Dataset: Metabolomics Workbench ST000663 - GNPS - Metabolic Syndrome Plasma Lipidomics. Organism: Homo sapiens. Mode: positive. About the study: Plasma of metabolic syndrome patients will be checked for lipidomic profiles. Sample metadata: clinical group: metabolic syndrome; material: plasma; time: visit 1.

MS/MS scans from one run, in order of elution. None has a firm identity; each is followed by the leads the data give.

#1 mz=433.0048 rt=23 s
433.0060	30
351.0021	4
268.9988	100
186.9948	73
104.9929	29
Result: Reads as salt cluster ion (C10H15O10Na6+).

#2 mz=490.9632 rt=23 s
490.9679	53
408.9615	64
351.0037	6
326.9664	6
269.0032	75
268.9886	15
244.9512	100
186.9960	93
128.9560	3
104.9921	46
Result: Reads as salt cluster ion (C10H15O10ClNa7+).

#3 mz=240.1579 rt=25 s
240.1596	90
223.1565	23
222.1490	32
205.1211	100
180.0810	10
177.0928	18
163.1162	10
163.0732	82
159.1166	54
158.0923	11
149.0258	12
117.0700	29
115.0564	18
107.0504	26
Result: Best ion formula, uncertain: C13H22NO3+. A better scan would help confirm this.

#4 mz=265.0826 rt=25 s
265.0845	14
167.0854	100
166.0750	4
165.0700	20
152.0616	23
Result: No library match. Candidate ion formulas, none certain: C15H14NaO3+ 0.16.

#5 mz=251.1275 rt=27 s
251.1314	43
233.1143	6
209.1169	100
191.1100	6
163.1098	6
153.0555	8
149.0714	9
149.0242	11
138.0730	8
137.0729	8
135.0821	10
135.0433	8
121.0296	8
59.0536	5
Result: Fragments: 209.1169 C12H17O3+, 149.0242 C8H5O3+, 121.0296 C7H5O2+. The ion is C14H19O4+.
Chance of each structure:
CCCCCc1oc(CCC(=O)O)c(C(=O)O)c1C as [M+H-H2O]+, p=25%
CC(=O)Oc1c(C)c(C)c2c(c1C)CCC(O)O2 as [M+H]+, p=3%
not listed, p=72%

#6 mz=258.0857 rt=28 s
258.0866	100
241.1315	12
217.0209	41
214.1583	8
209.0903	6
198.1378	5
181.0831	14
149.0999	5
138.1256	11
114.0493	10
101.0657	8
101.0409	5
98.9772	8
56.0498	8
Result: Best ion formula, uncertain: C9H18NNaO4P+. Another ion of the same compound would help confirm this.

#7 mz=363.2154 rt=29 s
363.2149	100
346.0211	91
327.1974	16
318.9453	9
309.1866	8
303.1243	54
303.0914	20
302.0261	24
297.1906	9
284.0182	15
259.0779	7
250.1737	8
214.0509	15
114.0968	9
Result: Main product ions: 327.1974 C21H27O3+, 309.1866 C21H25O2+. Likely formula C21H30O5 ([M+H]+, ion C21H31O5+).

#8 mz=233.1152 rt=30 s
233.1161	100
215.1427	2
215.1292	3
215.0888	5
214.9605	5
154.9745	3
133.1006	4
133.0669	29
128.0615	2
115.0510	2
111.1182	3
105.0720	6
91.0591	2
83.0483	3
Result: Best ion formula, uncertain: C14H17O3+. A better scan would help confirm this.

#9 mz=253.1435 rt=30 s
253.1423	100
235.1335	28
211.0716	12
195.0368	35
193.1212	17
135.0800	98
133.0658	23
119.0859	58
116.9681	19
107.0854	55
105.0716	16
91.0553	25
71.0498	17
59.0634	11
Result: Fragments: 135.0800 C9H11O+, 119.0859 C9H11+, 107.0854 C8H11+. Likely formula C14H20O4 ([M+H]+, ion C14H21O4+). Likely class: Benzene and substituted derivatives.
Chance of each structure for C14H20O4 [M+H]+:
Cc1ccc(C2OCC(CO)(CO)CO2)cc1C, p=40%
not listed, p=60%

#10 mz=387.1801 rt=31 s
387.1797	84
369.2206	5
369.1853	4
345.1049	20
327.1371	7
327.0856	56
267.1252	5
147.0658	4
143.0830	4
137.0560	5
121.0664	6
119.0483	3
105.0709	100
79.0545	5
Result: Fragment formulas: 147.0658 C6H11O4+, 105.0709 C8H9+, 79.0545 C6H7+. Best ion formula, uncertain: C22H27O6+.
Chance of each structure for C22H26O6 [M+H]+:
Cc1ccc(C2OC3COC(c4ccc(C)cc4)OC3C(C(O)CO)O2)cc1, p=44%
not listed, p=56%

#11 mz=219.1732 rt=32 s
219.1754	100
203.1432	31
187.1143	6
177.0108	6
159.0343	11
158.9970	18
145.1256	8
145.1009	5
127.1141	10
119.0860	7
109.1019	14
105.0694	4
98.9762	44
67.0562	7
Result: Fragment formulas: 203.1432 C14H19O+, 109.1019 C8H13+. Likely formula C15H22O ([M+H]+, ion C15H23O+).

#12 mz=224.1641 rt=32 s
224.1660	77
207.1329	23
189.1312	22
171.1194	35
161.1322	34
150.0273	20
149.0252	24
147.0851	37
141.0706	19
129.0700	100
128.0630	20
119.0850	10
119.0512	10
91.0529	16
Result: Fragment formulas: 161.1322 C12H17+, 129.0700 C10H9+, 119.0850 C9H11+. Best ion formula, uncertain: C13H22NO2+.

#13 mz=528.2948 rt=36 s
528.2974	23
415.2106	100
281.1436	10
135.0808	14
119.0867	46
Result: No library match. Candidate ion formulas, none certain: C30H42NO7+ 0.34. Small ions: 119.0867 C9H11+.

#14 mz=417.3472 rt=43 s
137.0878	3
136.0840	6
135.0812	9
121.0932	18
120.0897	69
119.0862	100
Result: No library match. Candidate ion formulas, none certain: C26H45N2O2+ 0.45. Small ions: 135.0812 C9H11O+, 119.0862 C9H11+.

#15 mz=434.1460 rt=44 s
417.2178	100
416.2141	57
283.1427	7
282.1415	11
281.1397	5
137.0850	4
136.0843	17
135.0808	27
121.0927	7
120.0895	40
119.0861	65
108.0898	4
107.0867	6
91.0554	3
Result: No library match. No formula scored well. Small ions: 119.0861 C9H11+, 107.0867 C8H11+.
